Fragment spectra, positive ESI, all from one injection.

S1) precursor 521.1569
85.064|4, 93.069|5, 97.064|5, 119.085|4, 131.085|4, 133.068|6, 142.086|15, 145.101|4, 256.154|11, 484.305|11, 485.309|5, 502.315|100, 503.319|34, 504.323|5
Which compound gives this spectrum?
Low-mass fragments fit 142.086 C7H12NO2+, 97.064 C6H9O+. RT 8.3 min.

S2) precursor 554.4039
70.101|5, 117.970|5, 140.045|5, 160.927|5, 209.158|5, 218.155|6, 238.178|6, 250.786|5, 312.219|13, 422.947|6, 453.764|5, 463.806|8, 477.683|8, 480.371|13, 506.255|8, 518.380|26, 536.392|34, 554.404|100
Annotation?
Ion formula probably C31H56NO7+. RT 7.4 min.

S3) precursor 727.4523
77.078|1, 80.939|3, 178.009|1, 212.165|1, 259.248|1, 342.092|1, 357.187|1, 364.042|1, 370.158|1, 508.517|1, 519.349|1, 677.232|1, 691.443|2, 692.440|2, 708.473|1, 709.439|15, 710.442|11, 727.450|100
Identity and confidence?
Ion formula probably C41H63N2O9+. This scan alone may not settle the call. RT 7.9 min.

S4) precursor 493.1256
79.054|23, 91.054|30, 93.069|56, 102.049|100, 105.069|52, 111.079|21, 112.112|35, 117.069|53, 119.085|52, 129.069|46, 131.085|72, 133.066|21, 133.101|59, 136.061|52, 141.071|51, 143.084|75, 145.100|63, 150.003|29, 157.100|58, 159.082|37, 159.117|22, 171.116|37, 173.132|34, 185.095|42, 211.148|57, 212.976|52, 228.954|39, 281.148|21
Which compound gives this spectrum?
Low-mass fragments fit 173.132 C13H17+, 171.116 C13H15+, 145.100 C11H13+, 136.061 C5H6N5+, 133.101 C10H13+, 131.085 C10H11+, 129.069 C10H9+, 119.085 C9H11+, 117.069 C9H9+, 112.112 C7H14N+, 105.069 C8H9+, 93.069 C7H9+, 91.054 C7H7+, 79.054 C6H7+. RT 7.5 min.

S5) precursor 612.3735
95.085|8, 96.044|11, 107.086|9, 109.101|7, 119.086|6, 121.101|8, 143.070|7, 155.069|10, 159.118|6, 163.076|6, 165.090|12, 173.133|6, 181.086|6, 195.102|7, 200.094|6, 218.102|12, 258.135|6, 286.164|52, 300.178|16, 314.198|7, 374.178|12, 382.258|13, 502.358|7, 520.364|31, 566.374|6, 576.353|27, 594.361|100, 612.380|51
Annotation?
Mass differences fit H2O to 594.361. Low-mass fragments fit 165.090 C10H13O2+, 155.069 C8H11O3+, 96.044 C5H6NO+, 95.085 C7H11+. RT 7.8 min.

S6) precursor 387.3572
268.263|100 <C17H34NO+ (loss of C5H13NO2)>, 387.354|5 <C22H47N2O3+ precursor>
Identity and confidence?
Likely CCCCCCCCCCCCCC(=O)NCCC[N+](C)(C)CC(O)CO or a close isomer (C22H47N2O3, [M]+). Estimated probability 0.79. RT 8.2 min.
Possible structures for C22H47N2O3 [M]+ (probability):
- 0.79 CCCCCCCCCCCCCC(=O)NCCC[N+](C)(C)CC(O)CO
- 0.21 not listed

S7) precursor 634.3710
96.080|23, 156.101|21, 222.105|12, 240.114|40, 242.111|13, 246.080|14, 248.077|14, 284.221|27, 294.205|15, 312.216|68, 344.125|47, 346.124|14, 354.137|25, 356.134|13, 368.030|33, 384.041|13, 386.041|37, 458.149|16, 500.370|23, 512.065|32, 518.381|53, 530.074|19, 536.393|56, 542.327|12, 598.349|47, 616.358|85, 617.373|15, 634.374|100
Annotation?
Mass differences fit H2O to 616.358, 2 H2O to 598.349, H3PO4 to 536.393. Low-mass fragments fit 156.101 C8H14NO2+, 96.080 C6H10N+. RT 7.8 min.

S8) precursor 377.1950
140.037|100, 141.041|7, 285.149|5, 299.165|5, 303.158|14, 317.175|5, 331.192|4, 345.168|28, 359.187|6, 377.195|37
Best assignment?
Ion formula C21H29O6+; adduct and structure open. This scan alone may not settle the call. RT 7.7 min.

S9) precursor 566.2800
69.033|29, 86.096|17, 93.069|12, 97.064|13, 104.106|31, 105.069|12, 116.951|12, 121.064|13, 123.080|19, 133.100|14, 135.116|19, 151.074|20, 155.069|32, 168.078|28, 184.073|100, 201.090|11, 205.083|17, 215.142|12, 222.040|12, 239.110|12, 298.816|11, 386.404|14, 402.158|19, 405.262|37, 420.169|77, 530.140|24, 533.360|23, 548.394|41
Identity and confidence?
Low-mass fragments fit 133.100 C10H13+, 123.080 C8H11O+, 105.069 C8H9+, 104.106 C5H14NO+, 97.064 C6H9O+, 93.069 C7H9+, 86.096 C5H12N+, 69.033 C4H5O+. RT 8.4 min.

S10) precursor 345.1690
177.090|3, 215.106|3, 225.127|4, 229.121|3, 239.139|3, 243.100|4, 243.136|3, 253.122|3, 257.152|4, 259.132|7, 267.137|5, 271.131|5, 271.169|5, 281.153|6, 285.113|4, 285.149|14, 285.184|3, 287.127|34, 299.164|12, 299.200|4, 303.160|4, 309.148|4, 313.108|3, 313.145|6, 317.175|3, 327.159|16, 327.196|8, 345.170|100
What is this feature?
Ion formula C20H25O5+; adduct and structure open. RT 7.0 min.

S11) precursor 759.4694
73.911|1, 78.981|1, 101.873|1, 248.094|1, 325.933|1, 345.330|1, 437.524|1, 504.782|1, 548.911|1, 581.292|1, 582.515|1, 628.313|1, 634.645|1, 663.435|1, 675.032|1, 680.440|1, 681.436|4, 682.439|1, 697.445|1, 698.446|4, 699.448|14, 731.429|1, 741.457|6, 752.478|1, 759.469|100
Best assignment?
Ion formula probably C42H65N2O10+. The selected precursor is its M+2 isotope peak. RT 8.2 min.

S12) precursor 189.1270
147.080|2 <C10H11O+ (loss of C3H6)>, 161.059|1, 161.096|3 <C11H13O+ (loss of C2H4)>, 161.132|1 <C12H17+ (loss of CO)>, 171.116|1 <C13H15+ (loss of H2O)>, 174.104|2 <C12H14O+•>, 189.127|100 <C13H17O+ precursor>
What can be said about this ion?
Ion formula C13H17O+; adduct and structure open. This scan alone may not settle the call. Estimated probability 0.98. RT 7.2 min.

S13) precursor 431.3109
99.043|4 <C5H7O2+>, 206.102|7 <C8H16NO5+>, 226.216|100 <C14H28NO+>
Annotation?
Ion C22H43N2O6+, likely [M+H]+ of C22H42N2O6; structure open. Estimated probability 0.74. RT 8.2 min.
Possible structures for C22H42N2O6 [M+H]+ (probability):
- 0.50 CCCCCCCCCCCC(=O)NCCN(CCOCCC(=O)O)CCC(=O)O
- 0.50 not listed

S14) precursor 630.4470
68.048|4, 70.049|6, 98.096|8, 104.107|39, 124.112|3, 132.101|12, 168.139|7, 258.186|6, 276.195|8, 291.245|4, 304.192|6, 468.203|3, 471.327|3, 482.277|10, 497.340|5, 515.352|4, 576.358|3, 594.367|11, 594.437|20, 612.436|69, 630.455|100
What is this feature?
Mass differences fit H2O to 612.436. Formula candidates: C36H60N3O6+ (score 0.66, explains 50%). Top candidate: [M+H]+ of C36H59N3O6. If C36H60N3O6+: fragment formulas: 612.436 C36H58N3O5+, 497.340 C35H45O2+, 276.195 C17H26NO2+, 168.139 C10H18NO+, 132.101 C6H14NO2+, 124.112 C8H14N+, 104.107 C5H14NO+, 98.096 C6H12N+. RT 7.7 min.

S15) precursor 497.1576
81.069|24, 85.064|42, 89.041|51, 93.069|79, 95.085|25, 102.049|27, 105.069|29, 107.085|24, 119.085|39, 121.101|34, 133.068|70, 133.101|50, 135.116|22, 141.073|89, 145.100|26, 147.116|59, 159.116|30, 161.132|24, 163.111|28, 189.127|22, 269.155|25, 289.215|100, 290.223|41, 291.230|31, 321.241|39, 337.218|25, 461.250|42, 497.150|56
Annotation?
Low-mass fragments fit 163.111 C11H15O+, 161.132 C12H17+, 159.116 C12H15+, 147.116 C11H15+, 145.100 C11H13+, 135.116 C10H15+, 133.101 C10H13+, 121.101 C9H13+, 119.085 C9H11+, 107.085 C8H11+, 105.069 C8H9+, 95.085 C7H11+, 93.069 C7H9+, 85.064 C5H9O+, 81.069 C6H9+. Formula candidates: C22H29N2O9S+ (score 0.21, explains 81%). RT 8.2 min.

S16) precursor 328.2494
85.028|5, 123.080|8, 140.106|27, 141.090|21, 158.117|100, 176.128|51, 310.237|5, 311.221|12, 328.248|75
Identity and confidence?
Mass differences fit NH3 to 311.221. Low-mass fragments fit 158.117 C8H16NO2+, 141.090 C8H13O2+, 140.106 C8H14NO+, 123.080 C8H11O+. RT 6.9 min.

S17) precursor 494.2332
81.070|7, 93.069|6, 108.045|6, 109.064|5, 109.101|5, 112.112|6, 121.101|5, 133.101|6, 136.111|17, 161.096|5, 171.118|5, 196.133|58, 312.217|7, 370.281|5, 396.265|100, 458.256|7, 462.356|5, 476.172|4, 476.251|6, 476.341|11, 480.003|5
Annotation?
Low-mass fragments fit 136.111 C9H14N+, 133.101 C10H13+, 121.101 C9H13+, 112.112 C7H14N+, 93.069 C7H9+, 81.070 C6H9+. RT 8.1 min.

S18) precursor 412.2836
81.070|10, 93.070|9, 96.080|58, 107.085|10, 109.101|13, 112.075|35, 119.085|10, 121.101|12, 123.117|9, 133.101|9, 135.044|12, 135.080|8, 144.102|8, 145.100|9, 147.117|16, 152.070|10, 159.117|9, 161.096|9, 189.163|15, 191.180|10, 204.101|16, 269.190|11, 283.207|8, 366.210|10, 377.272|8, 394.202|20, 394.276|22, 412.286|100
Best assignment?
Low-mass fragments fit 152.070 C8H10NO2+, 145.100 C11H13+, 144.102 C7H14NO2+, 133.101 C10H13+, 121.101 C9H13+, 119.085 C9H11+, 112.075 C6H10NO+, 109.101 C8H13+, 107.085 C8H11+, 96.080 C6H10N+, 93.070 C7H9+, 81.070 C6H9+. RT 8.3 min.

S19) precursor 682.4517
75.938|4, 102.054|27 <C4H8NO2+>, 111.080|5 <C7H11O+>, 121.101|7 <C9H13+>, 125.888|4, 155.106|29 <C9H15O2+>, 161.095|14 <C11H13O+>, 167.106|6 <C10H15O2+>, 175.147|4 <C13H19+>, 179.106|7 <C11H15O2+>, 185.116|5 <C10H17O3+>, 193.122|4 <C12H17O2+>, 203.107|6, 211.133|7, 215.127|9 <C11H19O4+>, 261.146|10, 279.159|11 <C16H23O4+>, 280.190|6 <C16H26NO3+>, 312.214|13, 350.270|4, 368.279|11 <C21H38NO4+>, 369.282|4, 408.308|5 <C24H42NO4+>, 633.418|5, 651.432|6 <C36H61NO9+•>, 664.435|17, 665.445|21 <C37H63NO9+•>, 682.451|100 <C37H64NO10+ precursor>
Best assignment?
Ion formula probably C37H64NO10+. Estimated probability 0.82. RT 7.6 min.

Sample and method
Source given for the study: environmental samples
Instrument: LTQ Orbitrap Elite
Material: seawater dissolved organic matter
Method: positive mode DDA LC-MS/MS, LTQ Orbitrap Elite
Extract: PPL solid-phase extraction
Setting: coastal pier, diel sampling
Project: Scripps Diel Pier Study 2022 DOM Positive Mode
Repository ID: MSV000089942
